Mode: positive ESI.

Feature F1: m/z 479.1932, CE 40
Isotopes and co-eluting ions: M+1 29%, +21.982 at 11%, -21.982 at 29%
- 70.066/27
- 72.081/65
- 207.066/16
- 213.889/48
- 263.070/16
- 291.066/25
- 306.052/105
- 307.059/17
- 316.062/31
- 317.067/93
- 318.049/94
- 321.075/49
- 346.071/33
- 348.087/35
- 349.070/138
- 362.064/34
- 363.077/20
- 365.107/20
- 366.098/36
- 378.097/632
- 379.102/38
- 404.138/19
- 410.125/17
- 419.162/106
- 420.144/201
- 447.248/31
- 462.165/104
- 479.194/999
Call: Probably not a sample metabolite as such: iron adduct ion, FeC18H37N3O8+. Confidence 0.67. RT = 5.6 min

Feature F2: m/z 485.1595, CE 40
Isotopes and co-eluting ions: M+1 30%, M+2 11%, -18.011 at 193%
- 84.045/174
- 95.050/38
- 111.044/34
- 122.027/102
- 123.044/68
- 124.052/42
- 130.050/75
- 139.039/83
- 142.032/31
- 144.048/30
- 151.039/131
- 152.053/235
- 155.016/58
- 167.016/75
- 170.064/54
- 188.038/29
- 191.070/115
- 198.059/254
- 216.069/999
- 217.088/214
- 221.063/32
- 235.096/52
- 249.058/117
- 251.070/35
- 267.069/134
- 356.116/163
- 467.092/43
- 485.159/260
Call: Fragments with one fitting formula: 139.039 C7H7O3+, 130.050 C5H8NO3+, 123.044 C7H7O2+, 84.045 C4H6NO+. Possible markers: 84.045 (glutamate or glutamine fragment). Ranked ion formulas (unconfirmed): C21H29N2O9S+, score 0.24. RT = 5.6 min

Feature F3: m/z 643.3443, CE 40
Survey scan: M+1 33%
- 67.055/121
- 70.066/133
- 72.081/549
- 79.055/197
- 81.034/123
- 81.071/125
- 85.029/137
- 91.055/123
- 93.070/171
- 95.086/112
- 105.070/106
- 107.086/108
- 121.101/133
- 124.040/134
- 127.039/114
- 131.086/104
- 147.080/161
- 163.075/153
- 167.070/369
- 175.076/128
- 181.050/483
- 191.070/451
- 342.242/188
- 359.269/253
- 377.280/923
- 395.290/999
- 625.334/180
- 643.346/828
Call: Mass differences fit H2O to 625.334. Fragments with one fitting formula: 131.086 C10H11+, 124.040 C6H6NO2+, 121.101 C9H13+, 107.086 C8H11+, 105.070 C8H9+, 95.086 C7H11+, 93.070 C7H9+, 91.055 C7H7+, 85.029 C4H5O2+, 81.071 C6H9+, 81.034 C5H5O+, 79.055 C6H7+, 72.081 C4H10N+, 70.066 C4H8N+, 67.055 C5H7+. Ranked ion formulas (unconfirmed): C31H51N2O12+, score 0.35. RT = 5.6 min

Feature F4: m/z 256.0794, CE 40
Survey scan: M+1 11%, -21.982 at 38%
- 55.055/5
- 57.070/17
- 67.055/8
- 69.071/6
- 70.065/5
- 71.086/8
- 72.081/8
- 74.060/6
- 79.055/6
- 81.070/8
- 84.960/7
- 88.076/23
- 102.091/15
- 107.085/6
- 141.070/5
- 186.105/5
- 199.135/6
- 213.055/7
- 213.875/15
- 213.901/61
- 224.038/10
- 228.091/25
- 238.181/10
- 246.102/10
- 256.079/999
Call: Fragments with one fitting formula: 102.091 C5H12NO+, 88.076 C4H10NO+, 79.055 C6H7+, 74.060 C3H8NO+, 72.081 C4H10N+, 71.086 C5H11+, 70.065 C4H8N+, 69.071 C5H9+, 67.055 C5H7+, 57.070 C4H9+, 55.055 C4H7+. RT = 5.6 min

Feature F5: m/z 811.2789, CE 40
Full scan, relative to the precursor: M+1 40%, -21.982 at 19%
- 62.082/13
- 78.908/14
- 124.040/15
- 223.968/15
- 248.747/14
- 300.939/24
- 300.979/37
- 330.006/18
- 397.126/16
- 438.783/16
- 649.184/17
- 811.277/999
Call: Ion formula probably C39H48NaO17+. This ion alone may not settle the call. RT = 5.6 min

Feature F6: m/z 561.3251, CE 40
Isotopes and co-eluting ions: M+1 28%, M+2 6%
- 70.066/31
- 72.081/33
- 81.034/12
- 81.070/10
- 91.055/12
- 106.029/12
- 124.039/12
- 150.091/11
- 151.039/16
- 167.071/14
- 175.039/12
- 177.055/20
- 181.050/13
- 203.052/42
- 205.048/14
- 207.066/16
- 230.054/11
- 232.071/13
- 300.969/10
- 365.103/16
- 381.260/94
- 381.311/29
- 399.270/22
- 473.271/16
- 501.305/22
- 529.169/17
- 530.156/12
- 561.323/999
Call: Mass differences fit C2H4O2 to 501.305. Fragments with one fitting formula: 167.071 C9H11O3+, 91.055 C7H7+, 81.070 C6H9+, 81.034 C5H5O+, 72.081 C4H10N+, 70.066 C4H8N+. Possible markers: 70.066 (proline immonium). RT = 5.6 min

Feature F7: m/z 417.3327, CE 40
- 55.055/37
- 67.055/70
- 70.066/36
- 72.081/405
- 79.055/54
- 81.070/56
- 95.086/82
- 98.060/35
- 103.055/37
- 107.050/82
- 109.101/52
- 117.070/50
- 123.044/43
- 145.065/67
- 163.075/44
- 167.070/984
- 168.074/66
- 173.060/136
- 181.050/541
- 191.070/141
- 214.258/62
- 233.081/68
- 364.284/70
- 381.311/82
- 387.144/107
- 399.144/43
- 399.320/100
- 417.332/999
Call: Fragments with one fitting formula: 117.070 C9H9+, 109.101 C8H13+, 107.050 C7H7O+, 95.086 C7H11+, 81.070 C6H9+, 79.055 C6H7+, 72.081 C4H10N+, 67.055 C5H7+. The spectrum may be mixed. RT = 5.6 min

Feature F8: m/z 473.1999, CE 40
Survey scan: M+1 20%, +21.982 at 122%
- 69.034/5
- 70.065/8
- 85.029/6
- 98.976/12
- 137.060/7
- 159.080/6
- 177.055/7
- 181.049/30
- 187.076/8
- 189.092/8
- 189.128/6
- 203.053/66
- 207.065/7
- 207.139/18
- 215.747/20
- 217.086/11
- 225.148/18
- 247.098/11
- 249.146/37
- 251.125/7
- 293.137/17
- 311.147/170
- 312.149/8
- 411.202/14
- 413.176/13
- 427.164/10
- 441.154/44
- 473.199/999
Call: C20H34NaO11+; most likely C20H34O11 as [M+Na]+. No structure assigned. Confidence 0.81. RT = 5.6 min.
Annotated peaks: m/z 177.055 C10H9O3+; m/z 181.049 C9H9O4+; m/z 187.076 C12H11O2+; m/z 189.092 C12H13O2+; m/z 203.053 C6H12NaO6+; m/z 207.065 C11H11O4+; m/z 207.139 C13H19O2+; m/z 217.086 C13H13O3+; m/z 247.098 C14H15O4+; m/z 249.146 C13H22NaO3+; m/z 293.137 C14H22NaO5+; m/z 311.147 C14H24NaO6+; m/z 411.202 C19H32NaO8+; m/z 473.199 C20H34NaO11+ precursor

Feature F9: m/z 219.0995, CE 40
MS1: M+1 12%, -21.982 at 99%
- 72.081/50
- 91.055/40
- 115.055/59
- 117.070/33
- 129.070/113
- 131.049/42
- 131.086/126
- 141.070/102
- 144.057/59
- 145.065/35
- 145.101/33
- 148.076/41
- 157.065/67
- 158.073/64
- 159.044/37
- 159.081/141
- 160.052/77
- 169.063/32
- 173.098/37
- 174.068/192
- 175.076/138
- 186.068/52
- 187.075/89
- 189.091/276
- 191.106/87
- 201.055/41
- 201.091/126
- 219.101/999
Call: Ion formula probably C13H15O3+. Confidence 0.83. RT = 5.6 min.
Annotated peaks: m/z 91.055 C7H7+; m/z 115.055 C9H7+; m/z 117.070 C9H9+; m/z 129.070 C10H9+; m/z 131.049 C9H7O+; m/z 131.086 C10H11+; m/z 141.070 C11H9+; m/z 144.057 C10H8O+•; m/z 145.065 C10H9O+; m/z 145.101 C11H13+; m/z 157.065 C11H9O+; m/z 158.073 C11H10O+•; m/z 159.044 C10H7O2+; m/z 159.081 C11H11O+; m/z 160.052 C10H8O2+•; m/z 174.068 C11H10O2+•; m/z 175.076 C11H11O2+; m/z 186.068 C12H10O2+•; m/z 187.075 C12H11O2+; m/z 189.091 C12H13O2+; m/z 201.091 C13H13O2+; m/z 219.101 C13H15O3+ precursor

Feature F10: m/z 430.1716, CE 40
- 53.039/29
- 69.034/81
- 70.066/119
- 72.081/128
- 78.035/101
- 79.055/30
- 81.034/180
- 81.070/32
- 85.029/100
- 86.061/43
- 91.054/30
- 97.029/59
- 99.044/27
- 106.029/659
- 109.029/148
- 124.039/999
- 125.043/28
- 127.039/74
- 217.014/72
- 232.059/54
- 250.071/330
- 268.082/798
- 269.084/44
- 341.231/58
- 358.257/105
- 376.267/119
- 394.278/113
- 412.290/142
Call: C19H28NO10+; most likely C19H27NO10 as [M+H]+. No structure assigned. Confidence 0.79. The spectrum may be mixed. RT = 5.6 min.
Annotated peaks: m/z 69.034 C4H5O+; m/z 70.066 C4H8N+; m/z 72.081 C4H10N+; m/z 78.035 C5H4N+; m/z 81.034 C5H5O+; m/z 85.029 C4H5O2+; m/z 86.061 C4H8NO+; m/z 97.029 C5H5O2+; m/z 106.029 C6H4NO+; m/z 109.029 C6H5O2+; m/z 124.039 C6H6NO2+; m/z 127.039 C6H7O3+; m/z 250.071 C12H12NO5+; m/z 268.082 C12H14NO6+

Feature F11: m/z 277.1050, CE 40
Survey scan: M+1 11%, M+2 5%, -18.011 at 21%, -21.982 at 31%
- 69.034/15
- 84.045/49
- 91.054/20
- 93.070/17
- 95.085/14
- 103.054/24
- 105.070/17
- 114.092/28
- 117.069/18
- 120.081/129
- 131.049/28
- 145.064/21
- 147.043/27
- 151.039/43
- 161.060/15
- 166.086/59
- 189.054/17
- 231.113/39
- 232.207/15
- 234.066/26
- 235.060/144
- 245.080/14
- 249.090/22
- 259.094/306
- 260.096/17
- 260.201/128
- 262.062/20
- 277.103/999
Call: Mass differences fit H2O to 259.094. Fragments with one fitting formula: 120.081 C8H10N+, 114.092 C6H12NO+, 105.070 C8H9+, 103.054 C8H7+, 93.070 C7H9+, 91.054 C7H7+, 84.045 C4H6NO+. Possible markers: 120.081 (phenylalanine immonium), 84.045 (glutamate or glutamine fragment). RT = 5.6 min

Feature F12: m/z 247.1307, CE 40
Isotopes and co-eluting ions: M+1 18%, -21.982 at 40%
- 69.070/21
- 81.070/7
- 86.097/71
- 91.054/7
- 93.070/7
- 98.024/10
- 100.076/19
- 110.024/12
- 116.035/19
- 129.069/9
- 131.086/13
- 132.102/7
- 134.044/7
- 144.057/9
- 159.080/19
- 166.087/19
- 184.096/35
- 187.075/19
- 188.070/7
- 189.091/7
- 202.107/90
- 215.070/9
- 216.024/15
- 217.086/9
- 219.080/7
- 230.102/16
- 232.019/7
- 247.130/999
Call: Fragments with one fitting formula: 116.035 C4H6NO3+, 100.076 C5H10NO+, 98.024 C4H4NO2+, 93.070 C7H9+, 91.054 C7H7+, 86.097 C5H12N+, 81.070 C6H9+, 69.070 C5H9+. Possible markers: 86.097 (leucine or isoleucine immonium). RT = 5.6 min

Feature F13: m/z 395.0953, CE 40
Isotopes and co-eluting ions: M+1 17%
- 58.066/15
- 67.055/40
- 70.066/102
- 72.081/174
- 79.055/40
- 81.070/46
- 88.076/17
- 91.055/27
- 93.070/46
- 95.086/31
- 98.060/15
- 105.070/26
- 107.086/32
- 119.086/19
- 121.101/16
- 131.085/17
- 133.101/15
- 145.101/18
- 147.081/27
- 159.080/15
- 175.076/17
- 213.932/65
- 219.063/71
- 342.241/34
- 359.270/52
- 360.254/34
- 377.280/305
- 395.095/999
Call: Mass differences fit C6H8O6 to 219.063. Fragments with one fitting formula: 145.101 C11H13+, 131.085 C10H11+, 121.101 C9H13+, 119.086 C9H11+, 107.086 C8H11+, 105.070 C8H9+, 95.086 C7H11+, 93.070 C7H9+, 91.055 C7H7+, 88.076 C4H10NO+, 81.070 C6H9+, 79.055 C6H7+, 72.081 C4H10N+, 70.066 C4H8N+, 67.055 C5H7+. Possible markers: 70.066 (proline immonium). RT = 5.6 min

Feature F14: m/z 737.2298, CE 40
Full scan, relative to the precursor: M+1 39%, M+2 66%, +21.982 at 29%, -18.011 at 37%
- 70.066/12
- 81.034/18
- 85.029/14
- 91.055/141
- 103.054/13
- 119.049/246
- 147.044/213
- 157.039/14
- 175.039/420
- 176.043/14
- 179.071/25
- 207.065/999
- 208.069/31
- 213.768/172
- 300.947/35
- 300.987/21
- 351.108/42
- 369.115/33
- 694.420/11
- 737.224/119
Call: [M+H-H2O]+ of C34H42O19; probably 3',6-Disinapoylsucrose, COc1cc(C=CC(=O)OCC2OC(OC3(CO)OC(CO)C(O)C3OC(=O)C=Cc3cc(OC)c(O)c(OC)c3)C(O)C(O)C2O)cc(OC)c1O or a near isomer. Confidence 0.79. RT = 5.6 min.
Annotated peaks: m/z 91.055 C7H7+; m/z 119.049 C8H7O+; m/z 147.044 C9H7O2+; m/z 175.039 C10H7O3+; m/z 207.065 C11H11O4+; m/z 351.108 C17H19O8+; m/z 737.224 C34H41O18+ precursor

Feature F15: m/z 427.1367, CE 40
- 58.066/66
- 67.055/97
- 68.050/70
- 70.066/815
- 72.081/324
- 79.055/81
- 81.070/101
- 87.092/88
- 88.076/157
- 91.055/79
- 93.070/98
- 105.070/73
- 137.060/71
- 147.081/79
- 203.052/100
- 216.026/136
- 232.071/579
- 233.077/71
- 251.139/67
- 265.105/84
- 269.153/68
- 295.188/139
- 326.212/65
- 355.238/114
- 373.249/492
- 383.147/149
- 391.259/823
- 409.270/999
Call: Fragments with one fitting formula: 105.070 C8H9+, 93.070 C7H9+, 91.055 C7H7+, 88.076 C4H10NO+, 87.092 C4H11N2+, 81.070 C6H9+, 79.055 C6H7+, 72.081 C4H10N+, 70.066 C4H8N+, 68.050 C4H6N+, 67.055 C5H7+, 58.066 C3H8N+. Possible markers: 70.066 (proline immonium). The spectrum may be mixed. RT = 5.6 min

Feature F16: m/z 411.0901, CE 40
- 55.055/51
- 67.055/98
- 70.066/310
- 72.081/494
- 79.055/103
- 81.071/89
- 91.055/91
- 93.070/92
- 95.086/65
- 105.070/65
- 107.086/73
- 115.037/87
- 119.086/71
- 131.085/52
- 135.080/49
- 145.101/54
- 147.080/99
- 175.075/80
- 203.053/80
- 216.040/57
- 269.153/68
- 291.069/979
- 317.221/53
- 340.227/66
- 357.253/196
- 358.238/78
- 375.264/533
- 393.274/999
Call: Fragments with one fitting formula: 119.086 C9H11+, 107.086 C8H11+, 105.070 C8H9+, 95.086 C7H11+, 93.070 C7H9+, 91.055 C7H7+, 81.071 C6H9+, 79.055 C6H7+, 72.081 C4H10N+, 70.066 C4H8N+, 67.055 C5H7+, 55.055 C4H7+. Possible markers: 70.066 (proline immonium). The spectrum may be mixed. RT = 5.6 min

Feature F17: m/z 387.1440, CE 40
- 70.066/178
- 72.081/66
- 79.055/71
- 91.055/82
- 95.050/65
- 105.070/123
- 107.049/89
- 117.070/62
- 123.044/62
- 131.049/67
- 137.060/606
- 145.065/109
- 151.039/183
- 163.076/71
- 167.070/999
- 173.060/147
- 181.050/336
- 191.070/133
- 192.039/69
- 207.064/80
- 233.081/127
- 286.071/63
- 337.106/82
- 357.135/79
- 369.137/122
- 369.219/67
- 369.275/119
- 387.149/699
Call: Fragments with one fitting formula: 123.044 C7H7O2+, 117.070 C9H9+, 107.049 C7H7O+, 105.070 C8H9+, 95.050 C6H7O+, 91.055 C7H7+, 79.055 C6H7+, 72.081 C4H10N+, 70.066 C4H8N+. Possible markers: 70.066 (proline immonium). The spectrum may be mixed. RT = 5.6 min

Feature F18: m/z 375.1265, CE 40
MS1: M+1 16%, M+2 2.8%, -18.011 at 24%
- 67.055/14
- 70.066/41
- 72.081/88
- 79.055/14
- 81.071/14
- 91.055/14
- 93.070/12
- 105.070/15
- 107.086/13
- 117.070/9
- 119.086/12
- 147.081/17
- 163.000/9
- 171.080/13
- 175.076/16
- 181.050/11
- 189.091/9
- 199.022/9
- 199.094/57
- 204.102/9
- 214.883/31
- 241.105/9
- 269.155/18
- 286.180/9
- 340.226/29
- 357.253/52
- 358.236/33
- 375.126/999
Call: Mass differences fit C6H8O6 to 199.094. Fragments with one fitting formula: 119.086 C9H11+, 117.070 C9H9+, 107.086 C8H11+, 105.070 C8H9+, 93.070 C7H9+, 91.055 C7H7+, 81.071 C6H9+, 79.055 C6H7+, 72.081 C4H10N+, 70.066 C4H8N+, 67.055 C5H7+. Possible markers: 91.055 (benzyl or tropylium), 70.066 (proline immonium). RT = 5.6 min

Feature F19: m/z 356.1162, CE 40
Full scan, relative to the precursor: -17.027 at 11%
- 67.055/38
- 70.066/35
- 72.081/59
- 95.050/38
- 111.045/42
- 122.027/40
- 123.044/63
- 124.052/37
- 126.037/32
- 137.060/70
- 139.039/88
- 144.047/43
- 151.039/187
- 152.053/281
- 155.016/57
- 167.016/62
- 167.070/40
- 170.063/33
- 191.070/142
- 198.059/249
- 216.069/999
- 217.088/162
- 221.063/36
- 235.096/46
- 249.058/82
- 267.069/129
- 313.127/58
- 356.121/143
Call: Fragments with one fitting formula: 139.039 C7H7O3+, 123.044 C7H7O2+, 72.081 C4H10N+. RT = 5.6 min

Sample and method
Sample origin: Triticum aestivum
Instrument: Thermo Q Exactive HF-X Orbitrap
This injection: strain: Zhoumai 22; extract: 80% methanol; method: positive polarity, C18; material: grain; cultivar: ZM22; sample source: wheat grains
Dataset: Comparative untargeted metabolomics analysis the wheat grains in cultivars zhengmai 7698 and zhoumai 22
